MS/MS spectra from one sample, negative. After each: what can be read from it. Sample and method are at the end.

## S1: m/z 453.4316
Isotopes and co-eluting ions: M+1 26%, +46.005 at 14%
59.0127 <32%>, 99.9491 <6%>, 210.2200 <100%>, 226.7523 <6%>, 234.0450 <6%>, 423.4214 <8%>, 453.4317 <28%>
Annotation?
Tentative composition C29H57O3-. Much of the strong signal is not assigned to this ion. It comes off at 456 s. CE 30.

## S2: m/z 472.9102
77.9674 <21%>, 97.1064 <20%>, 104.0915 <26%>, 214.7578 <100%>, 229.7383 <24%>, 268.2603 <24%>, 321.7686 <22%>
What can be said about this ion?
Reads as inorganic or metal-containing ion. The spectrum may be mixed. It comes off at 455 s. CE 30.

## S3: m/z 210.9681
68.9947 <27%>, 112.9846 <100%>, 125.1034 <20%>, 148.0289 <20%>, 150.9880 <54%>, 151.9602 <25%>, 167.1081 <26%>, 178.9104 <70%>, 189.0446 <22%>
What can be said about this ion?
Reads as inorganic or metal-containing ion. The spectrum may be mixed. It comes off at 456 s. CE 30.

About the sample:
Instrument: Thermo Q Exactive HF-X Orbitrap
Study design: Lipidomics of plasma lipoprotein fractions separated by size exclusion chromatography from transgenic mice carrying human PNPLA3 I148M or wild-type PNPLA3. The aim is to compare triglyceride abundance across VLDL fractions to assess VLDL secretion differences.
This injection: run type: pooled QC; method: reversed phase C30, polarity switching; sec fraction: QC Pool; sample source: Plasma VLDL Fraction; chromatography: Reversed phase; Thermo Accucore C30 (150 x 2.1 mm, 2.6 µm)
Title: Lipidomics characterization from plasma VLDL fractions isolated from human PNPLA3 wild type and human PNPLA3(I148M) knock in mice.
